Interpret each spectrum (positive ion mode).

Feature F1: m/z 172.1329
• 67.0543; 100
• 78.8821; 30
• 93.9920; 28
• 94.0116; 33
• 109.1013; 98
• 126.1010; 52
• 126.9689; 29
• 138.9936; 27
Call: The ion is C9H18NO2+. tR 1011 s. Energy setting: 50.

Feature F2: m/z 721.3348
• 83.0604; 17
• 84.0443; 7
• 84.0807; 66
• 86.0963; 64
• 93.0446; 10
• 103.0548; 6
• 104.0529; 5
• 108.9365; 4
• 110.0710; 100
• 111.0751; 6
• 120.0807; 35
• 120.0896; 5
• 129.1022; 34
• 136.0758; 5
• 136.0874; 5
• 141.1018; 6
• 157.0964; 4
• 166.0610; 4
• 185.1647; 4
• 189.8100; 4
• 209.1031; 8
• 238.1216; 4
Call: Low-mass fragments fit 141.1018 C7H13N2O+, 136.0758 C8H10NO+, 129.1022 C6H13N2O+, 120.0807 C8H10N+, 110.0710 C5H8N3+, 93.0446 C5H5N2+, 86.0963 C5H12N+, 84.0807 C5H10N+, 84.0443 C4H6NO+, 83.0604 C4H7N2+. No confident formula. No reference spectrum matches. The spectrum may be mixed. tR 1010 s. Energy setting: 50.

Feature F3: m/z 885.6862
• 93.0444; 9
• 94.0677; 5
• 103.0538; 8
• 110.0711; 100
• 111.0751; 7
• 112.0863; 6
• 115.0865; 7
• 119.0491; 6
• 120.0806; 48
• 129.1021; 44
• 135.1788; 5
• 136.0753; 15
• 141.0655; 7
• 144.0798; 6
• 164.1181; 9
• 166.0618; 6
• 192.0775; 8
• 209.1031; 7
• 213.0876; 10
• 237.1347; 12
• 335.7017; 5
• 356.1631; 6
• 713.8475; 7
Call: Low-mass fragments fit 164.1181 C9H14N3+, 141.0655 C6H9N2O2+, 136.0753 C8H10NO+, 129.1021 C6H13N2O+, 120.0806 C8H10N+, 115.0865 C5H11N2O+, 110.0711 C5H8N3+, 103.0538 C8H7+, 93.0444 C5H5N2+. No confident formula. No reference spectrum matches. The spectrum may be mixed. tR 1013 s. Energy setting: 50.

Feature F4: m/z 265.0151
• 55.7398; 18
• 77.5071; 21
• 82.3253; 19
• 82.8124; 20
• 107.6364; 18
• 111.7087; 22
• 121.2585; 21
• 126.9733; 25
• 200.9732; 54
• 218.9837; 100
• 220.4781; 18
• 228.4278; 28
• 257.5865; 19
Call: Reads as inorganic or metal-containing ion. tR 1012 s. Energy setting: 50.

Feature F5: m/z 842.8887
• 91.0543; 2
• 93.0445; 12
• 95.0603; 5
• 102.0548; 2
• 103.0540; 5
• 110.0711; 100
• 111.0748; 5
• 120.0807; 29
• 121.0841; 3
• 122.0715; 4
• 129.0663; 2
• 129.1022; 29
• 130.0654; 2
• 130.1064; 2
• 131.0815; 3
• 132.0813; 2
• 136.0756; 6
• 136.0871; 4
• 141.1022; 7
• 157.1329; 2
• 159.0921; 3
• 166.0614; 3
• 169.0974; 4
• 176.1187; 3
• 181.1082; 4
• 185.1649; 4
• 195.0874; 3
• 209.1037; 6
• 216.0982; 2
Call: Low-mass fragments fit 141.1022 C7H13N2O+, 136.0756 C8H10NO+, 129.1022 C6H13N2O+, 120.0807 C8H10N+, 110.0711 C5H8N3+, 103.0540 C8H7+, 93.0445 C5H5N2+. No confident formula. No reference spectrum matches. The spectrum may be mixed. tR 1012 s. Energy setting: 50.

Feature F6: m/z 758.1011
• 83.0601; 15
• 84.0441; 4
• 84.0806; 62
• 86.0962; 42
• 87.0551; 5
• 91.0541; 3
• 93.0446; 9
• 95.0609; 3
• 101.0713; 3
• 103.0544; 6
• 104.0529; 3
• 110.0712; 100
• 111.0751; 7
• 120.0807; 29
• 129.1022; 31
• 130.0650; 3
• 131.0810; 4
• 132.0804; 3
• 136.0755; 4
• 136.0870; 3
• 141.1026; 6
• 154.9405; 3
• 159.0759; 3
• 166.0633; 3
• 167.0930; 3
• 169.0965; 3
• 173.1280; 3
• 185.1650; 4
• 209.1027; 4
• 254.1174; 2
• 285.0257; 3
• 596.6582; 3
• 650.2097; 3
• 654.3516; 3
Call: Low-mass fragments fit 129.1022 C6H13N2O+, 120.0807 C8H10N+, 110.0712 C5H8N3+, 103.0544 C8H7+, 93.0446 C5H5N2+, 86.0962 C5H12N+, 84.0806 C5H10N+, 83.0601 C4H7N2+. No confident formula. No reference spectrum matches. The spectrum may be mixed. tR 1012 s. Energy setting: 50.

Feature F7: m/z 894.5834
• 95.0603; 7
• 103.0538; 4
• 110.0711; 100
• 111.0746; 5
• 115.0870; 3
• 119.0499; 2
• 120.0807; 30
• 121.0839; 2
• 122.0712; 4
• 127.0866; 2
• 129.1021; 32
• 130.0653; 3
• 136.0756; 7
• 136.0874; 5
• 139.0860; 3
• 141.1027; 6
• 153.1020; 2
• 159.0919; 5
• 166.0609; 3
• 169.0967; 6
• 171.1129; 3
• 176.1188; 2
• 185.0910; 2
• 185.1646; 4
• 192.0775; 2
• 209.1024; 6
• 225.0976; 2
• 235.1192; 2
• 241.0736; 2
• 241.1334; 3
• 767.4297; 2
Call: Low-mass fragments fit 169.0967 C8H13N2O2+, 136.0756 C8H10NO+, 129.1021 C6H13N2O+, 120.0807 C8H10N+, 110.0711 C5H8N3+, 95.0603 C5H7N2+. No confident formula. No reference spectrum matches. The spectrum may be mixed. tR 1011 s. Energy setting: 50.

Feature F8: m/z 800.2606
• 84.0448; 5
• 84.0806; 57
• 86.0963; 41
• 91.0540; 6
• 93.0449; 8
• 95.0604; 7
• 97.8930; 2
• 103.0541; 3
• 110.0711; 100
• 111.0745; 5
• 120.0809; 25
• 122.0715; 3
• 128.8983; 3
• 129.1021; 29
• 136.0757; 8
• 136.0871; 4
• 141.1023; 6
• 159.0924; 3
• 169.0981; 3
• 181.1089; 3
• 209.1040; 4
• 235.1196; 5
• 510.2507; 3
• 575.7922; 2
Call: Low-mass fragments fit 141.1023 C7H13N2O+, 136.0757 C8H10NO+, 129.1021 C6H13N2O+, 120.0809 C8H10N+, 110.0711 C5H8N3+, 95.0604 C5H7N2+, 93.0449 C5H5N2+, 91.0540 C7H7+, 86.0963 C5H12N+, 84.0806 C5H10N+. No confident formula. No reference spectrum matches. The spectrum may be mixed. tR 1010 s. Energy setting: 50.

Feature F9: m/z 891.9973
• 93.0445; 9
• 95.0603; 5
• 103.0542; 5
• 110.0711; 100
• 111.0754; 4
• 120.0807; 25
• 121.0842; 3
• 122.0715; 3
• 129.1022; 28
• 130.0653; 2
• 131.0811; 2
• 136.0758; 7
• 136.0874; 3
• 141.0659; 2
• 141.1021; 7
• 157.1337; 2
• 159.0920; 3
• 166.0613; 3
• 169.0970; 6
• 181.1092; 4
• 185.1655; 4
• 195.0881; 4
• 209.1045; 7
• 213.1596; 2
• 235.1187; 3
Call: Low-mass fragments fit 169.0970 C8H13N2O2+, 141.1021 C7H13N2O+, 136.0758 C8H10NO+, 129.1022 C6H13N2O+, 120.0807 C8H10N+, 110.0711 C5H8N3+, 95.0603 C5H7N2+, 93.0445 C5H5N2+. No confident formula. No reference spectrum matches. The spectrum may be mixed. tR 1013 s. Energy setting: 50.

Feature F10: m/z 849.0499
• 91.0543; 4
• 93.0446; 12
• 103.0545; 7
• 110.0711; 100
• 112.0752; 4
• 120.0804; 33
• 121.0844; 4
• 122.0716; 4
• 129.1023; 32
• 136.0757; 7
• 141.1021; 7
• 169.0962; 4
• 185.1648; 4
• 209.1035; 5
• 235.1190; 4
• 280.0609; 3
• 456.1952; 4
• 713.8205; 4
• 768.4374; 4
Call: Low-mass fragments fit 141.1021 C7H13N2O+, 136.0757 C8H10NO+, 129.1023 C6H13N2O+, 120.0804 C8H10N+, 110.0711 C5H8N3+, 103.0545 C8H7+, 93.0446 C5H5N2+. No confident formula. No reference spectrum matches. The spectrum may be mixed. tR 1011 s. Energy setting: 50.

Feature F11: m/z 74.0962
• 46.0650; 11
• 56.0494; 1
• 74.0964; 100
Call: The ion is C4H12N+. Class: Organonitrogen compounds. tR 1013 s. Energy setting: 50.
Peaks: 46.0650 C2H8N+; 74.0964 precursor

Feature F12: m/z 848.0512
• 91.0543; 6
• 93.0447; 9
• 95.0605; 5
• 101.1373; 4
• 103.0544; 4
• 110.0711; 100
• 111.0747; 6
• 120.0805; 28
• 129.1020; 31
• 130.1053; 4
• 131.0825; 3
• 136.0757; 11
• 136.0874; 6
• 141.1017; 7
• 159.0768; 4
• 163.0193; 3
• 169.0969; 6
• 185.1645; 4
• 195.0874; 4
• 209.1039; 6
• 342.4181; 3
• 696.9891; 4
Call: Low-mass fragments fit 169.0969 C8H13N2O2+, 141.1017 C7H13N2O+, 136.0757 C8H10NO+, 129.1020 C6H13N2O+, 120.0805 C8H10N+, 110.0711 C5H8N3+, 93.0447 C5H5N2+, 91.0543 C7H7+. No confident formula. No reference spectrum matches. The spectrum may be mixed. tR 1011 s. Energy setting: 50.

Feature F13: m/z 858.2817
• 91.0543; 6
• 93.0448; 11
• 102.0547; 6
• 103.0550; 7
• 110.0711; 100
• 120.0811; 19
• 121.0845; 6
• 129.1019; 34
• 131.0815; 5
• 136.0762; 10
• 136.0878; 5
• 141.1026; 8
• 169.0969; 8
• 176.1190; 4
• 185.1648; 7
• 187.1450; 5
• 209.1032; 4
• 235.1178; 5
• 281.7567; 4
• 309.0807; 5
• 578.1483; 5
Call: Low-mass fragments fit 169.0969 C8H13N2O2+, 131.0815 C5H11N2O2+, 129.1019 C6H13N2O+, 120.0811 C8H10N+, 110.0711 C5H8N3+, 102.0547 C4H8NO2+, 93.0448 C5H5N2+, 91.0543 C7H7+. No confident formula. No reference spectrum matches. The spectrum may be mixed. tR 1011 s. Energy setting: 50.

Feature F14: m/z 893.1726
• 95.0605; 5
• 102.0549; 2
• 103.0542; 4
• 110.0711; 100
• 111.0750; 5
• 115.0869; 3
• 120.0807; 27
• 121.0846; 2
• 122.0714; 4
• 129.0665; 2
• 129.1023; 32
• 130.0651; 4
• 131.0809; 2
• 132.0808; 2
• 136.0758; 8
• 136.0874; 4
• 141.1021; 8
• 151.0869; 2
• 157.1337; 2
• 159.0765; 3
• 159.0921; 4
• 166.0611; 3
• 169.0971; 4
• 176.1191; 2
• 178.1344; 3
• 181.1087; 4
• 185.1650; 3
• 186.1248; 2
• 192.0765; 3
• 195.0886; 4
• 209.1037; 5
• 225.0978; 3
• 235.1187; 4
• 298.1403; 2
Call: Low-mass fragments fit 141.1021 C7H13N2O+, 136.0758 C8H10NO+, 129.1023 C6H13N2O+, 120.0807 C8H10N+, 110.0711 C5H8N3+. No confident formula. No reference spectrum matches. The spectrum may be mixed. tR 1012 s. Energy setting: 50.

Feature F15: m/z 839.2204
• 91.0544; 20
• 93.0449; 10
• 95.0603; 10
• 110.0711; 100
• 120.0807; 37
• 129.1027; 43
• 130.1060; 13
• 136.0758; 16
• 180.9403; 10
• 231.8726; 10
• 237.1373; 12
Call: Low-mass fragments fit 136.0758 C8H10NO+, 120.0807 C8H10N+, 110.0711 C5H8N3+, 95.0603 C5H7N2+, 93.0449 C5H5N2+, 91.0544 C7H7+. No confident formula. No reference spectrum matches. The spectrum may be mixed. tR 1011 s. Energy setting: 50.

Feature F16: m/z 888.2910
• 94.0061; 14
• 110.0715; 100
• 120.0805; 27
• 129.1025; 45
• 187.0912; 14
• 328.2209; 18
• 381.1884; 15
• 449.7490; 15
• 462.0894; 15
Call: Low-mass fragments fit 129.1025 C6H13N2O+, 120.0805 C8H10N+, 110.0715 C5H8N3+. No confident formula. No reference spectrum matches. The spectrum may be mixed. tR 1011 s. Energy setting: 50.

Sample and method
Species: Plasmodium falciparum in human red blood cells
Instrument: Thermo Orbitrap Exploris 240
Material: red blood cells
Strain: PfD7-GFP
Health: infected
Dose: 41 µM
Time: 12 h
Sample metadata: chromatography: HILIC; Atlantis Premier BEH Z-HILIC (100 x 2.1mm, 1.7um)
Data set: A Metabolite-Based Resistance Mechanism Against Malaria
